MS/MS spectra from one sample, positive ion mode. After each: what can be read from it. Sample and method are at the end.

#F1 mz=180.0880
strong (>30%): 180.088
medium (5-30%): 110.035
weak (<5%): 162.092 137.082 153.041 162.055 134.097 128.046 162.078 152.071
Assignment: Likely formula C7H9N5O ([M+H]+, ion C7H10N5O+). Retention time: 52 s.
Ranked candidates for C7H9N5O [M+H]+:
  CN(C)c1nc2nc[nH]c2c(=O)[nH]1, p=0.42
  other, p=0.58
Peak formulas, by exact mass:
  110.035 = C4H4N3O+ (C3H6N2 lost)
  137.082 = C6H9N4+ (HNCO lost)
  162.055 = C7H6N4O+•
  162.078 = C7H8N5+ (H2O lost)
  180.088 = precursor

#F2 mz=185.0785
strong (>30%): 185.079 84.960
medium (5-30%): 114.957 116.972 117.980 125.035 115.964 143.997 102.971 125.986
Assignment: Likely inorganic or metal-containing ion. Retention time: 65 s.

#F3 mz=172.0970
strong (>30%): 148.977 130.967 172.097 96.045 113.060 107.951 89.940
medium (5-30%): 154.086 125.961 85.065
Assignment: Ion formula probably C8H14NO3+. Some main peaks are unassigned, so the spectrum may be mixed. Retention time: 66 s.

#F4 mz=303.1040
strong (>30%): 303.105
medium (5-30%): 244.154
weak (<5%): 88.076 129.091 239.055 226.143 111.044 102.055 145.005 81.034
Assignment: Fragments with one fitting formula: 102.055 C4H8NO2+, 88.076 C4H10NO+, 81.034 C5H5O+. No confident formula. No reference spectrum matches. Retention time: 90 s.

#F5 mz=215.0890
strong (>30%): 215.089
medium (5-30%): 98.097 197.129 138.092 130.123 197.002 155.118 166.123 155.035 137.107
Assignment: Ion formula probably C8H16NaO5+. This spectrum alone may not be enough to confirm it. Retention time: 91 s.

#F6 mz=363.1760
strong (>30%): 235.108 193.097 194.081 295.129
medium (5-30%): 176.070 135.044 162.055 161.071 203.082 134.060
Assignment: Likely formula C15H26N2O8 ([M+H]+, ion C15H27N2O8+). Retention time: 98 s.
Ranked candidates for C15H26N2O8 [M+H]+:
  COC(=O)C1(OC)CC(O)C(NC(C)=O)C(C(NC(C)=O)C(C)O)O1 (in silico), p=0.13
  other, p=0.87
Peak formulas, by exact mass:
  134.060 = C8H8NO+
  135.044 = C8H7O2+
  161.071 = C9H9N2O+
  162.055 = C9H8NO2+
  176.070 = C10H10NO2+
  193.097 = C10H13N2O2+
  194.081 = C10H12NO3+
  235.108 = C12H15N2O3+
  295.129 = C14H19N2O5+ (CH8O3 lost)

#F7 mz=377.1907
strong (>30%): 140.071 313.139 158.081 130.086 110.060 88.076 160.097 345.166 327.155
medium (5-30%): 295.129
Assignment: Precursor loses CH4O to 345.166. Fragments with one fitting formula: 88.076 C4H10NO+. Ranked ion formulas (unconfirmed): C16H29N2O8+, score 0.13. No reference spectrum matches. Retention time: 105 s.

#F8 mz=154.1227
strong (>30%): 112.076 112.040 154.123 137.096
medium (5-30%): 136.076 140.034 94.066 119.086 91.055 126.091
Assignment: Likely formula C9H15NO ([M+H]+, ion C9H16NO+). Retention time: 110 s.
Ranked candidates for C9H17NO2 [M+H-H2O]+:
  gabapentin, NCC1(CC(=O)O)CCCCC1, p=0.12
  other, p=0.88
Peak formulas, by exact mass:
  91.055 = C7H7+ (C2H9NO lost)
  94.066 = C6H8N+ (C3H8O lost)
  112.076 = C6H10NO+ (C3H6 lost)
  119.086 = C9H11+ (H2O + NH3 lost)
  126.091 = C7H12NO+ (C2H4 lost)
  137.096 = C9H13O+ (NH3 lost)
  154.123 = precursor

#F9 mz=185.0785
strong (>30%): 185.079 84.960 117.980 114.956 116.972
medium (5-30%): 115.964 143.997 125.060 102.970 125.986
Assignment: Ion formula probably C7H14NaO4+. This spectrum alone may not be enough to confirm it. Some main peaks are unassigned, so the spectrum may be mixed. Retention time: 111 s.

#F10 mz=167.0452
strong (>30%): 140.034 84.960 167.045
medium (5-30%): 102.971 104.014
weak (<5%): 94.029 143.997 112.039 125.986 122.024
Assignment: Likely formula C7H6N2O3 ([M+H]+, ion C7H7N2O3+). Retention time: 128 s.

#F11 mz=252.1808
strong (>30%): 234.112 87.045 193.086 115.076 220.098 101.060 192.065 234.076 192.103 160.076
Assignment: No confident formula. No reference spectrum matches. Retention time: 134 s.

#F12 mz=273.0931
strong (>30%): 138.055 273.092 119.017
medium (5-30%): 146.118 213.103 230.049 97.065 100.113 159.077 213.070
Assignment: Fragments with one fitting formula: 97.065 C6H9O+. No confident formula. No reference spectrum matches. Retention time: 150 s.

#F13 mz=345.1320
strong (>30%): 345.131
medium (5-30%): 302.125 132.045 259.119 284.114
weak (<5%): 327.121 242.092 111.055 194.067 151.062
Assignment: Precursor loses H2O to 327.121. Fragments with one fitting formula: 111.055 C5H7N2O+. No confident formula. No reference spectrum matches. Retention time: 152 s.

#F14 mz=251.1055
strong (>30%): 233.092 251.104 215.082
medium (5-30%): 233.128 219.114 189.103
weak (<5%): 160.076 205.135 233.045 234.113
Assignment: Likely formula C12H14N2O4 ([M+H]+, ion C12H15N2O4+). Retention time: 152 s.
Peak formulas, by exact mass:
  160.076 = C10H10NO+ (C2H5NO3 lost)
  189.103 = C11H13N2O+ (CH2O3 lost)
  215.082 = C12H11N2O2+ (2 H2O lost)
  233.092 = C12H13N2O3+ (H2O lost)
  251.104 = precursor

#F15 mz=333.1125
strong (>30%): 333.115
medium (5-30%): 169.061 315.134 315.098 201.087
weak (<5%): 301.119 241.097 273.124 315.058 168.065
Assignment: Fragments with one fitting formula: 169.061 C7H9N2O3+. No confident formula. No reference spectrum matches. Retention time: 152 s.

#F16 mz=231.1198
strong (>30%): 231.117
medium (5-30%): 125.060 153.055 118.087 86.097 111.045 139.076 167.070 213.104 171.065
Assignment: No confident formula. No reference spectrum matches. Retention time: 158 s.

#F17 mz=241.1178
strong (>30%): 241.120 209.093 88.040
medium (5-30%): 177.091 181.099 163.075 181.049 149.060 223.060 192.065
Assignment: Ion formula probably C11H17N2O4+. Retention time: 167 s.
Peak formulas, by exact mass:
  88.040 = C3H6NO2+
  149.060 = C9H9O2+ (C2H8N2O2 lost)
  163.075 = C10H11O2+ (CH6N2O2 lost)
  181.049 = C9H9O4+ (C2H8N2 lost)
  192.065 = C10H10NO3+ (CH7NO lost)
  209.093 = C10H13N2O3+ (CH4O lost)
  241.120 = precursor

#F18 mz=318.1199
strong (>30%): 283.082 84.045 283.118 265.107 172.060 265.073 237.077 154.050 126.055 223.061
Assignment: Fragments with one fitting formula: 84.045 C4H6NO+. Commonly read as 84.045 (glutamate or glutamine fragment), though other structures fit. No confident formula. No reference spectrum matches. Retention time: 167 s.

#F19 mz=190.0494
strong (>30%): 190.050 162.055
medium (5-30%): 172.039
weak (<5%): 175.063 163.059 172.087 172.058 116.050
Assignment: [M+H]+ of C10H7NO3; best candidate, uncertain: Kynurenic acid, O=C(O)c1cc(=O)c2ccccc2[nH]1. Likely class: Quinolines and derivatives. Retention time: 173 s.
Ranked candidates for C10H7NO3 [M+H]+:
  Kynurenic acid, O=C(O)c1cc(=O)c2ccccc2[nH]1, p=0.53
  8-hydroxy-2-quinolinecarboxylic acid, O=C(O)c1ccc2cccc(O)c2n1, p=0.05
  other, p=0.42
Peak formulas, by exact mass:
  162.055 = C9H8NO2+ (CO lost)
  172.039 = C10H6NO2+ (H2O lost)
  190.050 = precursor

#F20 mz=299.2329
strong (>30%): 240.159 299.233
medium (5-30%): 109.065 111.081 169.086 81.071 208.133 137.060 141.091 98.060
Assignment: Precursor loses C3H9N to 240.159. Ranked ion formulas (unconfirmed): C16H31N2O3+, score 0.62. If right, neutral C16H30N2O3, [M+H]+. Under C16H31N2O3+: fragment formulas: 240.159 C13H22NO3+, 169.086 C9H13O3+, 141.091 C8H13O2+, 137.060 C8H9O2+, 111.081 C7H11O+, 109.065 C7H9O+, 98.060 C5H8NO+, 81.071 C6H9+. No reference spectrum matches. Retention time: 174 s.

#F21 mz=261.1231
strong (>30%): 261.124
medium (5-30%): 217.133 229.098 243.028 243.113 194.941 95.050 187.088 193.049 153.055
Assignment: Ion formula probably C14H17N2O3+. Retention time: 175 s.
Peak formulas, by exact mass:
  95.050 = C6H7O+
  153.055 = C8H9O3+
  187.088 = C11H11N2O+ (C3H6O2 lost)
  217.133 = C13H17N2O+ (CO2 lost)
  229.098 = C13H13N2O2+ (CH4O lost)
  243.113 = C14H15N2O2+ (H2O lost)
  261.124 = precursor

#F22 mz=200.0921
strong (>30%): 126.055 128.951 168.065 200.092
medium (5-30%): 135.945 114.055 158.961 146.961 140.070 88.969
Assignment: Ion formula probably C9H14NO4+. Retention time: 175 s.
Peak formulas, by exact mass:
  114.055 = C5H8NO2+ (C4H6O2 lost)
  126.055 = C6H8NO2+ (C3H6O2 lost)
  140.070 = C7H10NO2+ (C2H4O2 lost)
  168.065 = C8H10NO3+ (CH4O lost)
  200.092 = precursor

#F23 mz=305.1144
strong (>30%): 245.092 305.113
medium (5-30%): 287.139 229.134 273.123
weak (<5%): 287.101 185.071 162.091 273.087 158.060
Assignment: Ion formula probably C15H17N2O5+. Retention time: 175 s.
Peak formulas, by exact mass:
  245.092 = C13H13N2O3+ (C2H4O2 lost)
  305.113 = precursor

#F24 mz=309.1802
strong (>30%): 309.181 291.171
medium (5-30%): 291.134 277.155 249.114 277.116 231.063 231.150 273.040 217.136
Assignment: Likely formula C16H24N2O4 ([M+H]+, ion C16H25N2O4+). Retention time: 177 s.

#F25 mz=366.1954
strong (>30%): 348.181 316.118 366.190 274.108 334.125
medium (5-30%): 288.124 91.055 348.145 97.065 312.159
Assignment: Fragments with one fitting formula: 97.065 C6H9O+, 91.055 C7H7+. Commonly read as 91.055 (benzyl or tropylium), though other structures fit. No confident formula. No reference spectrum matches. Retention time: 182 s.

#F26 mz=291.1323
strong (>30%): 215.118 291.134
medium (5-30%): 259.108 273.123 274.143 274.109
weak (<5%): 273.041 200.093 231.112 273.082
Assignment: Ion formula probably C15H19N2O4+. Retention time: 182 s.
Peak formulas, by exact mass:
  200.093 = C9H14NO4+ (C6H5N lost)
  215.118 = C13H15N2O+ (C2H4O3 lost)
  231.112 = C13H15N2O2+ (C2H4O2 lost)
  259.108 = C14H15N2O3+ (CH4O lost)
  273.123 = C15H17N2O3+ (H2O lost)
  274.109 = C15H16NO4+ (NH3 lost)
  291.134 = precursor

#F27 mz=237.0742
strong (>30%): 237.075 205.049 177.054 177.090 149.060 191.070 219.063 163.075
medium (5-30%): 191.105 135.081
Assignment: The ion is C12H13O5+. May be an in-source fragment. Retention time: 182 s.
Peak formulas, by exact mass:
  135.081 = C9H11O+
  149.060 = C9H9O2+ (C3H4O3 lost)
  163.075 = C10H11O2+ (C2H2O3 lost)
  177.054 = C10H9O3+ (C2H4O2 lost)
  191.070 = C11H11O3+ (CH2O2 lost)
  237.075 = precursor

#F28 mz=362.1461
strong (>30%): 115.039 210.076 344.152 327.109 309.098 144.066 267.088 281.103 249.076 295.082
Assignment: Ion formula probably C15H24NO9+. This scan alone may not settle the call. Retention time: 184 s.
Peak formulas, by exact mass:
  115.039 = C5H7O3+
  210.076 = C10H12NO4+
  249.076 = C13H13O5+
  267.088 = C13H15O6+ (C2H9NO3 lost)
  281.103 = C14H17O6+ (CH7NO3 lost)
  295.082 = C14H15O7+ (CH9NO2 lost)
  309.098 = C15H17O7+ (2 H2O + NH3 lost)
  327.109 = C15H19O8+ (H2O + NH3 lost)

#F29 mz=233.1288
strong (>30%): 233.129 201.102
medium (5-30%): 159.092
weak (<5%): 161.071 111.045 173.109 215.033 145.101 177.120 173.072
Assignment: Likely formula C13H16N2O2 ([M+H]+, ion C13H17N2O2+). Retention time: 188 s.
Peak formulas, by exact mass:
  111.045 = C6H7O2+
  145.101 = C11H13+ (C2H4N2O2 lost)
  159.092 = C10H11N2+ (C3H6O2 lost)
  161.071 = C9H9N2O+ (C4H8O lost)
  173.109 = C11H13N2+ (C2H4O2 lost)
  201.102 = C12H13N2O+ (CH4O lost)
  233.129 = precursor

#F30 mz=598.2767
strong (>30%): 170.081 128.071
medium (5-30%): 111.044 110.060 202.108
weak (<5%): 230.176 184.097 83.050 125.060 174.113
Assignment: Ranked ion formulas (unconfirmed): C29H45NO10P+, score 0.24. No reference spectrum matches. Retention time: 189 s.

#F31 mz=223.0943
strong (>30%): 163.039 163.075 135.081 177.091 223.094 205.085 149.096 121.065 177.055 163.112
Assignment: Likely formula C10H16O4 ([M+Na]+, ion C10H16NaO4+). Retention time: 191 s.
Ranked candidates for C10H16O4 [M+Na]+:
  Camphoric acid, CC1(C(=O)O)CCC(C(=O)O)C1(C)C, p=0.09
  other, p=0.91
Peak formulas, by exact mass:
  121.065 = C8H9O+
  135.081 = C9H11O+ (CH5NaO3 lost)
  149.096 = C10H13O+ (H3NaO3 lost)
  163.075 = C10H11O2+ (H5NaO2 lost)
  205.085 = C10H14NaO3+ (H2O lost)
  223.094 = precursor

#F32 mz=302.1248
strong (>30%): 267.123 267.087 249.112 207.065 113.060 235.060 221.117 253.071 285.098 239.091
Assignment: No confident formula. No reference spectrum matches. Retention time: 195 s.

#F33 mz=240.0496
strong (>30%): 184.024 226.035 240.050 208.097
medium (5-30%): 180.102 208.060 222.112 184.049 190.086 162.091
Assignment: Ion formula probably C10H10NO6+. This spectrum alone may not be enough to confirm it. Retention time: 199 s.
Ranked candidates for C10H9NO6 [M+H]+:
  2,6-bis(methoxycarbonyl)pyridine-4-carboxylic acid, COC(=O)c1cc(C(=O)O)cc(C(=O)OC)n1, p=0.22
  4,6-bis(methoxycarbonyl)pyridine-2-carboxylic acid, COC(=O)c1cc(C(=O)O)nc(C(=O)OC)c1, p=0.03
  other, p=0.75
Peak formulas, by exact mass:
  184.024 = C7H6NO5+ (C3H4O lost)
  226.035 = C9H8NO6+ (CH2 lost)
  240.050 = precursor

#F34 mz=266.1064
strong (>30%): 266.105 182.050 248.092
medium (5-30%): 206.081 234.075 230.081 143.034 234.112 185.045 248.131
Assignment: Probably not a sample metabolite as such: calcium adduct ion, CaC12H20NO3+. Retention time: 203 s.

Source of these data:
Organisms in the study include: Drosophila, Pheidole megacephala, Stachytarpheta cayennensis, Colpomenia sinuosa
MS platform: Q Exactive
Method: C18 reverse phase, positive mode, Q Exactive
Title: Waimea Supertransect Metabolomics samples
